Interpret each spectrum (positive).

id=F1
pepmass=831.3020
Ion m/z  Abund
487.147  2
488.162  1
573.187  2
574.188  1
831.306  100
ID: Likely formula C36H56O19 ([M+K]+, ion C36H56KO19+). This ion alone may not settle the call. tR 8.1 min.
Peak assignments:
  831.306: C36H56KO19+ precursor
  573.187: C25H33O15+

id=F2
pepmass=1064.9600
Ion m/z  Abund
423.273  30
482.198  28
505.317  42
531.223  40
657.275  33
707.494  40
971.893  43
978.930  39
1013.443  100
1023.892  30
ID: Tentative composition C69H126NO6+. tR 11.1 min.

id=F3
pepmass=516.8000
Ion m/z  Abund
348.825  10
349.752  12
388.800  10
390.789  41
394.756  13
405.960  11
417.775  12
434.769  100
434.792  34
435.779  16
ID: Reads as inorganic or metal-containing ion. tR 16.6 min.

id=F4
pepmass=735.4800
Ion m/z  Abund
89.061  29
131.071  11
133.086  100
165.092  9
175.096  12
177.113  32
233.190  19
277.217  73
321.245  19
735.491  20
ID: Tentatively CCCCCCCCc1ccc(OCCOCCOCCOCCOCCOCCOCCOCCOCCOCCOCCOCCO)cc1 or a related isomer (C38H70O13, [M+H]+). tR 9.8 min.
Peak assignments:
  735.491: C38H71O13+ precursor
  321.245: C20H33O3+
  277.217: C18H29O2+
  233.190: C16H25O+
  177.113: C8H17O4+
  175.096: C8H15O4+
  165.092: C10H13O2+
  133.086: C6H13O3+
  131.071: C6H11O3+
  89.061: C4H9O2+
Candidates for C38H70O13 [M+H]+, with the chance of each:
  30% CC(C)(C)CC(C)(C)c1ccc(OCCOCCOCCOCCOCCOCCOCCOCCOCCOCCOCCOCCO)cc1
  16% CCCCCCCCc1ccc(OCCOCCOCCOCCOCCOCCOCCOCCOCCOCCOCCOCCO)cc1
  54% not listed

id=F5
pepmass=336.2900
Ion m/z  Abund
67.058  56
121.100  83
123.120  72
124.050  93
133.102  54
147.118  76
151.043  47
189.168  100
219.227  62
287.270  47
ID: Tentative composition C21H38NO2+. tR 11.3 min.

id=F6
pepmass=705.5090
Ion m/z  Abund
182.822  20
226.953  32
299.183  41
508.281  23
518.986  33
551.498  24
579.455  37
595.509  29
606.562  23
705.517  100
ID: Tentative composition C38H74O9P+. tR 15.4 min.

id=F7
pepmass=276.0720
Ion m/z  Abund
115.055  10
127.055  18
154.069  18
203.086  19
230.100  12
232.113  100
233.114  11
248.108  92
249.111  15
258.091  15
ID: Probably not a sample metabolite as such: calcium adduct ion, CaC13H18NOS+. tR 5.7 min.

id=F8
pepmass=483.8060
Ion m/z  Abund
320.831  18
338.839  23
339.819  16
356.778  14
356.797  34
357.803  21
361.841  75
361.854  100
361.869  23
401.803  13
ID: Reads as inorganic or metal-containing ion. tR 16.6 min.

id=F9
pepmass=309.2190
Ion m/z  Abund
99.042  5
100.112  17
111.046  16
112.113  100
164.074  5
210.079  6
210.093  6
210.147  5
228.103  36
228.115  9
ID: Tentative composition C17H29N2O3+. tR 4.9 min.
Peak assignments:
  210.147: C12H20NO2+
  112.113: C7H14N+
  100.112: C6H14N+

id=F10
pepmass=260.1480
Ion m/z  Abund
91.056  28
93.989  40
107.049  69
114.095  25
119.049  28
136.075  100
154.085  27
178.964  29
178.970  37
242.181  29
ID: Tentatively Celgosivir, CCCC(=O)OC1CN2CCC(O)C2C(O)C1O or a related isomer (C12H21NO5, [M+H]+). tR 2.9 min.

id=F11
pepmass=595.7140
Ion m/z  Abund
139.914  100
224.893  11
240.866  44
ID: Reads as inorganic or metal-containing ion. tR 0.4 min.

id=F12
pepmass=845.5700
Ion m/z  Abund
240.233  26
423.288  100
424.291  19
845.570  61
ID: Tentative composition C40H85N4O10S2+. tR 7.1 min.
Peak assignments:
  845.570: C40H85N4O10S2+ precursor
  240.233: C15H30NO+

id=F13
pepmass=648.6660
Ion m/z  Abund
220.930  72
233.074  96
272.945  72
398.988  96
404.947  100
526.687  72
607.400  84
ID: Reads as inorganic or metal-containing ion. tR 16.5 min.

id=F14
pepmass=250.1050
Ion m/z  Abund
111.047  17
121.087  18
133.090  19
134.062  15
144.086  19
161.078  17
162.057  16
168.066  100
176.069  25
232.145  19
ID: Tentative composition C11H17NNaO4+. This ion alone may not settle the call. tR 2.7 min.

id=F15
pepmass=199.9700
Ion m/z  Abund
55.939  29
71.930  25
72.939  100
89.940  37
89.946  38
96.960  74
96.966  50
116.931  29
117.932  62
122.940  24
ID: Reads as inorganic or metal-containing ion. tR 16.9 min.

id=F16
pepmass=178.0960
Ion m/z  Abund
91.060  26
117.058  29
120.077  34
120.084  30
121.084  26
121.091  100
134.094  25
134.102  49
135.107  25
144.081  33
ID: Tentative composition C9H12N3O+. Much of the strong signal is not assigned to this ion. tR 2.3 min.

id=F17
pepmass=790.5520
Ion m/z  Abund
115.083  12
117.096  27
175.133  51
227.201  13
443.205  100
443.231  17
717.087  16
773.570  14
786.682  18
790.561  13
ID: Ion formula C38H80NO15+; adduct and structure open. A better scan would help confirm this. Much of the strong signal is not assigned to this ion. tR 10.1 min.

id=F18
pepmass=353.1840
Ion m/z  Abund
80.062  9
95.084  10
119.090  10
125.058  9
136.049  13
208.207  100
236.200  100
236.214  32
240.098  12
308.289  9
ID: Tentative composition C21H25N2O3+. A better scan would help confirm this. Much of the strong signal is not assigned to this ion. tR 9.2 min.

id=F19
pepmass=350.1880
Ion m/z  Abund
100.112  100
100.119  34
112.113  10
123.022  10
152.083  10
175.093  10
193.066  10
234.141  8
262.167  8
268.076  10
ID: Tentative composition C21H24N3O2+. A better scan would help confirm this. tR 2.7 min.
Peak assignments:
  193.066: C14H9O+
  152.083: C7H10N3O+
  112.113: C7H14N+
  100.112: C6H14N+

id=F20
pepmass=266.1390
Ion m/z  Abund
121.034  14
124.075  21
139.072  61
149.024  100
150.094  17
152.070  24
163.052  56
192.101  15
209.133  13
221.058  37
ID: Tentative composition C14H20NO4+. Much of the strong signal is not assigned to this ion. tR 3.2 min.

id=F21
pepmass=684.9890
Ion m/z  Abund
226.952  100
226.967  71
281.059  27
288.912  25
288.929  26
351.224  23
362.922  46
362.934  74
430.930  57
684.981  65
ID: Reads as inorganic or metal-containing ion. tR 16.5 min.

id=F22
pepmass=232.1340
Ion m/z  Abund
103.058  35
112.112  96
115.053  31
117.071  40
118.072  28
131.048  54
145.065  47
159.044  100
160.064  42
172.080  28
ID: Tentative composition C14H18NO2+. tR 4.4 min.
Peak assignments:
  159.044: C10H7O2+
  145.065: C10H9O+
  131.048: C9H7O+
  117.071: C9H9+
  115.053: C9H7+
  112.112: C7H14N+

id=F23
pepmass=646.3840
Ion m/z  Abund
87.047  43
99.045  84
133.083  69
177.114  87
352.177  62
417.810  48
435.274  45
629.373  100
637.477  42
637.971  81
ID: Tentative composition C32H56NO12+. This spectrum alone may not be enough to confirm it. tR 6.3 min.

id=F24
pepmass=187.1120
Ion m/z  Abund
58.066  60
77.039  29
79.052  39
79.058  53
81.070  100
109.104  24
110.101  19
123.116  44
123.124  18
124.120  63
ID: Tentative composition C13H15O+. This spectrum alone may not be enough to confirm it. Much of the strong signal is not assigned to this ion. tR 0.5 min.

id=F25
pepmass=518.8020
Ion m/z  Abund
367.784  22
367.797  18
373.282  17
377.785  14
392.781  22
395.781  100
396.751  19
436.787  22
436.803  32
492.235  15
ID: Reads as inorganic or metal-containing ion. tR 16.6 min.

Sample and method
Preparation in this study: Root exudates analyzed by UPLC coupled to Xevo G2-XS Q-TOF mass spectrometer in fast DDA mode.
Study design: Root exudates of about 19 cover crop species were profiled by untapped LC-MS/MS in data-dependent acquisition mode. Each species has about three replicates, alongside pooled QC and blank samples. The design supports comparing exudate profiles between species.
Run type: pooled QC
Title: CoverCrop RootExudates LCMS/MS DDA
